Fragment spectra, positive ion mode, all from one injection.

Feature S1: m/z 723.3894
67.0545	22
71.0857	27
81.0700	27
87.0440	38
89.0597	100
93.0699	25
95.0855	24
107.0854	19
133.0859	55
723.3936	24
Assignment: By mass alone: 107.0854 C8H11+, 95.0855 C7H11+, 93.0699 C7H9+, 89.0597 C4H9O2+, 87.0440 C4H7O2+, 81.0700 C6H9+, 71.0857 C5H11+, 67.0545 C5H7+. Retention time: 426 s.

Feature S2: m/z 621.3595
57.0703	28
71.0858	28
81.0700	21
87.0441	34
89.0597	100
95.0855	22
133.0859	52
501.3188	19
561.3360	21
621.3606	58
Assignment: By mass alone: 95.0855 C7H11+, 89.0597 C4H9O2+, 87.0441 C4H7O2+, 81.0700 C6H9+, 71.0858 C5H11+, 57.0703 C4H9+. Formula candidates: C29H53N2O12+ (100% of fragment height). Retention time: 448 s.

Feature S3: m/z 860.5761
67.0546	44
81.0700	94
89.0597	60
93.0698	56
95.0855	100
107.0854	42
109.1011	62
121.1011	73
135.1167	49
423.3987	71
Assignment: By mass alone: 135.1167 C10H15+, 109.1011 C8H13+, 107.0854 C8H11+, 95.0855 C7H11+, 93.0698 C7H9+, 89.0597 C4H9O2+, 81.0700 C6H9+, 67.0546 C5H7+. Retention time: 517 s.

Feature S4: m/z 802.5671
59.0496	70	C3H7O+
67.0546	57	C5H7+
81.0700	88	C6H9+
93.0698	51	C7H9+
95.0854	96	C7H11+
109.1011	61	C8H13+
121.1010	89
135.1163	52	C10H15+
149.1324	56	C11H17+
425.4136	100
Assignment: Ion formula probably C41H81NNaO12+. Another ion of the same compound would help confirm this. Estimated probability 0.54. Retention time: 545 s.

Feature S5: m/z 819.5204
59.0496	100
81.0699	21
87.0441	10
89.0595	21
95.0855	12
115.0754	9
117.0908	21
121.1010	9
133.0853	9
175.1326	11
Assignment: By mass alone: 115.0754 C6H11O2+, 95.0855 C7H11+, 89.0595 C4H9O2+, 87.0441 C4H7O2+, 81.0699 C6H9+, 59.0496 C3H7O+. Retention time: 544 s.

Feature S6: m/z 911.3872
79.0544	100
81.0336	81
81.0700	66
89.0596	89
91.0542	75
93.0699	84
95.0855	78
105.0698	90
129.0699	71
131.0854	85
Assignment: By mass alone: 131.0854 C10H11+, 129.0699 C10H9+, 105.0698 C8H9+, 95.0855 C7H11+, 93.0699 C7H9+, 91.0542 C7H7+, 89.0596 C4H9O2+, 81.0700 C6H9+, 81.0336 C5H5O+, 79.0544 C6H7+. Retention time: 366 s.

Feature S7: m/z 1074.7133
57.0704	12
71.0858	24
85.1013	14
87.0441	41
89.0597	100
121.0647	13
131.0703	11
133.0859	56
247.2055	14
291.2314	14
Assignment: By mass alone: 131.0703 C6H11O3+, 121.0647 C8H9O+, 89.0597 C4H9O2+, 87.0441 C4H7O2+, 85.1013 C6H13+, 71.0858 C5H11+, 57.0704 C4H9+. Retention time: 397 s.

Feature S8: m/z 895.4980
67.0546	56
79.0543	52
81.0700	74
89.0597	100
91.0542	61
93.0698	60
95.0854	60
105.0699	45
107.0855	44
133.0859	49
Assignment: By mass alone: 107.0855 C8H11+, 105.0699 C8H9+, 95.0854 C7H11+, 93.0698 C7H9+, 91.0542 C7H7+, 89.0597 C4H9O2+, 81.0700 C6H9+, 79.0543 C6H7+, 67.0546 C5H7+. Retention time: 495 s.

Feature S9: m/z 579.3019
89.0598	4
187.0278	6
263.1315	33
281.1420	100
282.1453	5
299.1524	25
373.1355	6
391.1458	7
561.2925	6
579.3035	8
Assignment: Formula candidates: C28H43N4O9+ (90% of fragment height). Retention time: 315 s.

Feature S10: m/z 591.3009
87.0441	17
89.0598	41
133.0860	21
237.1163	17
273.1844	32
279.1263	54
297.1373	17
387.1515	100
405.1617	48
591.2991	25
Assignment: By mass alone: 89.0598 C4H9O2+, 87.0441 C4H7O2+. Retention time: 332 s.

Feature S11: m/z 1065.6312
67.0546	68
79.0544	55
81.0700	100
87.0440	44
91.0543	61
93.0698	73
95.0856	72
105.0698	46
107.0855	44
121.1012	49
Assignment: By mass alone: 107.0855 C8H11+, 105.0698 C8H9+, 95.0856 C7H11+, 93.0698 C7H9+, 91.0543 C7H7+, 87.0440 C4H7O2+, 81.0700 C6H9+, 79.0544 C6H7+, 67.0546 C5H7+. Retention time: 523 s.

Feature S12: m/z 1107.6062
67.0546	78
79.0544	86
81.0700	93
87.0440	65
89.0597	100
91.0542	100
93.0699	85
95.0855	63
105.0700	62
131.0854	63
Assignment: By mass alone: 131.0854 C10H11+, 105.0700 C8H9+, 95.0855 C7H11+, 93.0699 C7H9+, 91.0542 C7H7+, 89.0597 C4H9O2+, 87.0440 C4H7O2+, 81.0700 C6H9+, 79.0544 C6H7+, 67.0546 C5H7+. Retention time: 496 s.

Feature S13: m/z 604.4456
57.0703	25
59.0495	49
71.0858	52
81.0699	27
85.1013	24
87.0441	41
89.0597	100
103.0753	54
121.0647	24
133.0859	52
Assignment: By mass alone: 121.0647 C8H9O+, 103.0753 C5H11O2+, 89.0597 C4H9O2+, 87.0441 C4H7O2+, 85.1013 C6H13+, 81.0699 C6H9+, 71.0858 C5H11+, 59.0495 C3H7O+, 57.0703 C4H9+. Retention time: 434 s.

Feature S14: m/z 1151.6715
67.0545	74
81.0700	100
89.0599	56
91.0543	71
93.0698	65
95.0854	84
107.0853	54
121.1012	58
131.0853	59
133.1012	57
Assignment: By mass alone: 131.0853 C10H11+, 107.0853 C8H11+, 95.0854 C7H11+, 93.0698 C7H9+, 91.0543 C7H7+, 89.0599 C4H9O2+, 81.0700 C6H9+, 67.0545 C5H7+. Retention time: 527 s.

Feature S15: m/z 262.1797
56.9653	4
69.0702	3	C5H9+
175.0276	4
199.0638	3
217.0750	3
229.1465	4
239.0958	3
244.1694	53	C16H22NO+ (loss of H2O)
245.1730	4
262.1798	100	C16H24NO2+ (precursor)
Assignment: The ion is C16H24NO2+. A better scan would help confirm this. Estimated probability 0.91. Retention time: 354 s.

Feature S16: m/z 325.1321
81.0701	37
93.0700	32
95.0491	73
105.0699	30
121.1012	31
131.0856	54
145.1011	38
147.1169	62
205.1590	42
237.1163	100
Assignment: By mass alone: 147.1169 C11H15+, 145.1011 C11H13+, 131.0856 C10H11+, 105.0699 C8H9+, 95.0491 C6H7O+, 93.0700 C7H9+, 81.0701 C6H9+. Retention time: 332 s.

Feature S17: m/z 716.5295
67.0546	48	C5H7+
81.0700	92	C6H9+
83.0855	33	C6H11+
95.0855	100	C7H11+
97.1012	34	C7H13+
109.1012	75	C8H13+
121.1012	48
123.1168	51	C9H15+
135.1167	36	C10H15+
399.3983	80	C29H51+
Assignment: Ion C39H74NO10+, likely [M+NH4]+ of C39H70O10; structure open. Another ion of the same compound would help confirm this. Estimated probability 0.75. Retention time: 543 s.

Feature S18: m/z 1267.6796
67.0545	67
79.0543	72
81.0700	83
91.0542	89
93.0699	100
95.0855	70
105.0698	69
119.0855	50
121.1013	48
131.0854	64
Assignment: By mass alone: 131.0854 C10H11+, 119.0855 C9H11+, 105.0698 C8H9+, 95.0855 C7H11+, 93.0699 C7H9+, 91.0542 C7H7+, 81.0700 C6H9+, 79.0543 C6H7+, 67.0545 C5H7+. Retention time: 491 s.

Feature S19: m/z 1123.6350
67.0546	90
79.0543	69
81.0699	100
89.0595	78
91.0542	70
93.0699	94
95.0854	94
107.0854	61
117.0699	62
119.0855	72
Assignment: By mass alone: 119.0855 C9H11+, 117.0699 C9H9+, 107.0854 C8H11+, 95.0854 C7H11+, 93.0699 C7H9+, 91.0542 C7H7+, 89.0595 C4H9O2+, 81.0699 C6H9+, 79.0543 C6H7+, 67.0546 C5H7+. Retention time: 514 s.

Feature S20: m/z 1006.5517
67.0545	75	C5H7+
79.0543	68	C6H7+
81.0700	94	C6H9+
89.0597	83	C4H9O2+
91.0541	77	C7H7+
93.0698	85	C7H9+
95.0854	100	C7H11+
105.0699	70	C8H9+
119.0856	78	C9H11+
131.0855	81	C10H11+
Assignment: Ion C49H84NO20+, likely [M+NH4]+ of C49H80O20; structure open. Estimated probability 0.76. Retention time: 444 s.

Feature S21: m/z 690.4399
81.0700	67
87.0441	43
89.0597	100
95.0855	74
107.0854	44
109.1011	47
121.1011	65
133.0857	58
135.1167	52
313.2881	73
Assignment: By mass alone: 135.1167 C10H15+, 109.1011 C8H13+, 107.0854 C8H11+, 95.0855 C7H11+, 89.0597 C4H9O2+, 87.0441 C4H7O2+, 81.0700 C6H9+. Formula candidates: C35H64NO12+ (100% of fragment height). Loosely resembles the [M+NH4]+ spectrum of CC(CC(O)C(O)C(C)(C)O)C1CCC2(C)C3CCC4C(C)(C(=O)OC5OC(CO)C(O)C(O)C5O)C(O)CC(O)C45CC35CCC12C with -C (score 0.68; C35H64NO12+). Retention time: 443 s.

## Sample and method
Sample origin: Homo sapiens
Instrument: Q Exactive
Study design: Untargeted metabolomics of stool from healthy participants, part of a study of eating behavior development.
Material: stool
Clinical group: healthy
Extract: ethanol-water (9:1)
Method: C18 RP-UHPLC, Q Exactive, positive mode
Data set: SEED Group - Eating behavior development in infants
Tags: Metabolomics
MassIVE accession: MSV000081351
